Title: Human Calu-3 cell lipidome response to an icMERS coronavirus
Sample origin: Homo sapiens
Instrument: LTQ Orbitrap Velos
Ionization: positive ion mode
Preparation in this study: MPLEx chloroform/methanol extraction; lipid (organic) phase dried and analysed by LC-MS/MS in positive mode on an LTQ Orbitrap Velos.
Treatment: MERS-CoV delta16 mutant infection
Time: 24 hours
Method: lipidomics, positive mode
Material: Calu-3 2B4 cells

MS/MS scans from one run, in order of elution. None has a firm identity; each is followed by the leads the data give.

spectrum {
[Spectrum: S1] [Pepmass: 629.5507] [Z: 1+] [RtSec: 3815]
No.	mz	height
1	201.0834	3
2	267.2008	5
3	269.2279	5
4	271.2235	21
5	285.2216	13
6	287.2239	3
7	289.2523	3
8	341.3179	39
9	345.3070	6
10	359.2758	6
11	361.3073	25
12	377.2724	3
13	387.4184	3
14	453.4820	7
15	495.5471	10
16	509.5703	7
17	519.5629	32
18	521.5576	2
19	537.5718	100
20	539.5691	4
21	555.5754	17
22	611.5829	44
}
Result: Tentative composition C41H73O4+. This scan alone may not settle the call. Some main peaks are unassigned, so the spectrum may be mixed.

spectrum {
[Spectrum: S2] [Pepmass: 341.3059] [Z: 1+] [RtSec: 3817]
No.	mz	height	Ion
1	93.0698	3	C7H9+
2	95.0854	53	C7H11+
3	96.0888	4
4	97.0646	2	C6H9O+
5	97.1011	25	C7H13+
6	98.1043	3
7	103.0754	7	C5H11O2+
8	107.0856	4	C8H11+
9	109.1012	32	C8H13+
10	110.1047	3
11	111.1169	9	C8H15+
12	121.1014	6	C9H13+
13	122.1044	3
14	123.1170	14	C9H15+
15	125.0963	3	C8H13O+
16	135.1171	7	C10H15+
17	136.1204	4
18	137.1326	5	C10H17+
19	149.1328	3	C11H17+
20	285.2795	16	C18H37O2+
21	324.9870	9
22	341.3055	100	C21H41O3+ precursor
}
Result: A weak lead: MG 18:0, C21H42O4, [M+H-H2O]+. Estimated probability 0.55.

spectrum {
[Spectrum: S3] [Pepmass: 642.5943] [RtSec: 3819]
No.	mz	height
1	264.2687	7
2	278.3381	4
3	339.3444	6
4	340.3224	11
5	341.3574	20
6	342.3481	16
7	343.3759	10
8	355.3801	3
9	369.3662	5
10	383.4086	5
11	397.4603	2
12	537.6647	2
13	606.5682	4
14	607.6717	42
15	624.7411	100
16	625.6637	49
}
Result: Tentative composition C39H78NO5+. What was isolated is the M+2 isotope of that ion.

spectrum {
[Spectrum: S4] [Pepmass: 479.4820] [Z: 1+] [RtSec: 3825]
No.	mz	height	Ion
1	95.0854	12	C7H11+
2	97.1011	10	C7H13+
3	103.0755	2	C5H11O2+
4	109.1013	10	C8H13+
5	111.1170	6	C8H15+
6	123.1171	7	C9H15+
7	125.0964	3	C8H13O+
8	125.1327	3	C9H17+
9	135.1171	3	C10H15+
10	137.1329	4	C10H17+
11	139.1121	4	C9H15O+
12	149.1327	3	C11H17+
13	153.1278	4	C10H17O+
14	163.1484	3	C12H19+
15	167.1436	3	C11H19O+
16	177.1642	2	C13H21+
17	181.1591	2	C12H21O+
18	405.4103	3	C28H53O+
19	407.4258	2	C28H55O+
20	425.4365	54	C28H57O2+
21	426.4399	6
22	479.4841	100	C32H63O2+ precursor
}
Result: Tentative composition C32H63O2+. Estimated probability 0.58.

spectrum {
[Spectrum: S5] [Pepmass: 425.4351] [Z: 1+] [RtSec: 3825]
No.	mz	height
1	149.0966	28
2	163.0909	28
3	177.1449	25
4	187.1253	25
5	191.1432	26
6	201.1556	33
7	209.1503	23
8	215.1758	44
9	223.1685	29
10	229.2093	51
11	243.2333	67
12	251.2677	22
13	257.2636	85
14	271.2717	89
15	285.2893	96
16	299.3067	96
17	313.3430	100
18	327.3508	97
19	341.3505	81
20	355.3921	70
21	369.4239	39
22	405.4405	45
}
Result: Tentative composition C28H57O2+. Some main peaks are unassigned, so the spectrum may be mixed.

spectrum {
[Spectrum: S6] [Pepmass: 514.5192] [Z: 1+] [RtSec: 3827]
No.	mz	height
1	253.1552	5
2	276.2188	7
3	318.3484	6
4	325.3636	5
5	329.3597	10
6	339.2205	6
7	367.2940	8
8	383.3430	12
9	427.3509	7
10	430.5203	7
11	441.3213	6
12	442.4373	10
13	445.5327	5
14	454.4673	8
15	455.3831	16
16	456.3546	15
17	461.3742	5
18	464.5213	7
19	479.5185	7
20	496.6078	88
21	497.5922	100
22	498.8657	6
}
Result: Tentative composition C32H68NO3+. This scan alone may not settle the call. Some main peaks are unassigned, so the spectrum may be mixed.

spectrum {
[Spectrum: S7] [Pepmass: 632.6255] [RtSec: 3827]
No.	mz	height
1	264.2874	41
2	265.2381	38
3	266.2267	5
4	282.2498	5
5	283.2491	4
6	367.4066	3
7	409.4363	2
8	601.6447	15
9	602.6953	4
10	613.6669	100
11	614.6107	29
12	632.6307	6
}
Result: Tentative composition C42H80NO2+. What was isolated is the M+2 isotope of that ion.

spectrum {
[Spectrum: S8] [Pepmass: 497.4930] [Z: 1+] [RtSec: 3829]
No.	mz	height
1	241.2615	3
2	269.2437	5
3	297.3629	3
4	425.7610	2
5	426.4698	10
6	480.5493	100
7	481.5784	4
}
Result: Tentative composition C32H65O3+. This scan alone may not settle the call. Some main peaks are unassigned, so the spectrum may be mixed.

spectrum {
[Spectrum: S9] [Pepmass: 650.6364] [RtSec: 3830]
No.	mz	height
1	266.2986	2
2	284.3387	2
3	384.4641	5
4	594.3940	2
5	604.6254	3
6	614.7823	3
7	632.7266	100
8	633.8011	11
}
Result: Tentative composition C42H82NO3+. What was isolated is the M+2 isotope of that ion.

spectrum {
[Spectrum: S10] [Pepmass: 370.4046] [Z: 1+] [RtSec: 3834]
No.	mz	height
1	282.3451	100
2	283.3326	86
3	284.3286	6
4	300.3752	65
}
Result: Composition C24H52NO+; not identified further. This scan alone may not settle the call. Some main peaks are unassigned, so the spectrum may be mixed.

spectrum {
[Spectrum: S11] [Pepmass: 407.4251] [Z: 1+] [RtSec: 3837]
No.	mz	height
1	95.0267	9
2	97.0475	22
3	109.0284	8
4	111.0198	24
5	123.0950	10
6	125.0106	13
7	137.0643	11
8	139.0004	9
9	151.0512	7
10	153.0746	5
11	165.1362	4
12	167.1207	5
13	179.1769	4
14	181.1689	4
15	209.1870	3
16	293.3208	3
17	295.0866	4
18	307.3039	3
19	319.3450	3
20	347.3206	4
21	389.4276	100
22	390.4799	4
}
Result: Composition C28H55O+; not identified further. This scan alone may not settle the call. Some main peaks are unassigned, so the spectrum may be mixed.

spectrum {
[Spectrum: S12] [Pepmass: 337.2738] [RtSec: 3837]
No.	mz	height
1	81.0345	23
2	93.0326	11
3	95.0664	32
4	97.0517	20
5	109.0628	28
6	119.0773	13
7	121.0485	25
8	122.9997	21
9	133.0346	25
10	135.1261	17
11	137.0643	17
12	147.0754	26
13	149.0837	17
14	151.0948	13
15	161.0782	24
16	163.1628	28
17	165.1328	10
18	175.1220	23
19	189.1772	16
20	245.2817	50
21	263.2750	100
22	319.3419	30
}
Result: Tentative composition C21H37O3+. Some main peaks are unassigned, so the spectrum may be mixed.

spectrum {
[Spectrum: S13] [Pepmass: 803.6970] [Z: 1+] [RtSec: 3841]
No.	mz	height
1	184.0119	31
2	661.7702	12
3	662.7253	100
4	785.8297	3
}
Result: Tentative composition C46H96N2O6P+. This scan alone may not settle the call.

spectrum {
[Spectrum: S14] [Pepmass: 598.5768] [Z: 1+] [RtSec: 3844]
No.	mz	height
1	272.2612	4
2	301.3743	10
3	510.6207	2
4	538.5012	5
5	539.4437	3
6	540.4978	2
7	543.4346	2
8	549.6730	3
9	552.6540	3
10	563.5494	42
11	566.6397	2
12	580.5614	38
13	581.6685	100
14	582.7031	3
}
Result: Tentative composition C37H76NO4+.

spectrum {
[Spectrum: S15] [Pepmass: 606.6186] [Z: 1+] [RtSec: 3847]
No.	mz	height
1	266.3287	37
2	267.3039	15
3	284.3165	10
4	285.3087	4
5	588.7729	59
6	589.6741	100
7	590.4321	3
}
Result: Composition C40H80NO2+; not identified further. This scan alone may not settle the call. Some main peaks are unassigned, so the spectrum may be mixed.

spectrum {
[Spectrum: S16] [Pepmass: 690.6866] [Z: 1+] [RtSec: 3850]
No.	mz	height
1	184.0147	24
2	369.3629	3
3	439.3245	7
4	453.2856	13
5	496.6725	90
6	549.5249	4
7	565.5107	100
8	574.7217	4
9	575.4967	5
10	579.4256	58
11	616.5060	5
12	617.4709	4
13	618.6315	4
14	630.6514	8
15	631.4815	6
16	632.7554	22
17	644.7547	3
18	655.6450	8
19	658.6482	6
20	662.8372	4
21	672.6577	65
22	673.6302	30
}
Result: Reads as inorganic or metal-containing ion. Estimated probability 0.65.

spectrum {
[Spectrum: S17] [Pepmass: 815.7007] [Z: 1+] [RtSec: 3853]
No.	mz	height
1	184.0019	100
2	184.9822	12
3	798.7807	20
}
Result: Tentative composition C47H96N2O6P+.

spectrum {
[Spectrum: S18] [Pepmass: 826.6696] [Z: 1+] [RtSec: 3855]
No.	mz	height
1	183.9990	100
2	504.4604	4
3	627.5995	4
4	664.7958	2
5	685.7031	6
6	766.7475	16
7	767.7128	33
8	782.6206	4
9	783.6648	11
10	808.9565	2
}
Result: Tentative composition C48H93NO7P+. This ion alone may not settle the call.

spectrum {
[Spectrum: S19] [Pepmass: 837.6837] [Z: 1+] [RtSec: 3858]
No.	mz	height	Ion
1	146.9821	11	C2H5NaO4P+
2	614.6244	2
3	632.6366	3
4	654.6171	100
5	778.6093	43	C44H86NNaO6P+
6	837.6910	7	C47H95N2NaO6P+ precursor
}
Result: Probably SM 42:1;O2, C47H95N2O6P, as [M+Na]+. Estimated probability 0.83.

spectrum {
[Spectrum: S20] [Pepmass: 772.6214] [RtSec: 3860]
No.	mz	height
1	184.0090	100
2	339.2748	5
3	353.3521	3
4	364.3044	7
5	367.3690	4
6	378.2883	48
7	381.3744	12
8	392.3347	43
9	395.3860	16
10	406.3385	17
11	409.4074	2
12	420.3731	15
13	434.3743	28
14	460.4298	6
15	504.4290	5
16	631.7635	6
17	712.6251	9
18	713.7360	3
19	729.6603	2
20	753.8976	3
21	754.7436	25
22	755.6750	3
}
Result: Tentative composition C44H87NO7P+.

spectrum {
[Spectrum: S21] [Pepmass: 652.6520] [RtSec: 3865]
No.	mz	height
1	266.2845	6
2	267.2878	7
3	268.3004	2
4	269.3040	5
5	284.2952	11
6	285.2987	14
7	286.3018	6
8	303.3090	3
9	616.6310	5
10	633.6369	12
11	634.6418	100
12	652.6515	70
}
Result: Composition C42H84NO3+; not identified further. What was isolated is the M+2 isotope of that ion.

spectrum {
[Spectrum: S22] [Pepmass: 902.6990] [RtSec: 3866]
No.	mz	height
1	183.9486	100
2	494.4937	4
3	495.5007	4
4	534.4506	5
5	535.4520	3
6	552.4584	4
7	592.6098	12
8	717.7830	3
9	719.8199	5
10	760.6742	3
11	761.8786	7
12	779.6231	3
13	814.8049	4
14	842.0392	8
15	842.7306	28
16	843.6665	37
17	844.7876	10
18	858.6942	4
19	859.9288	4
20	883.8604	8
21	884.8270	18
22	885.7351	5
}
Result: Composition C52H98NNaO7P+; not identified further. This ion alone may not settle the call.
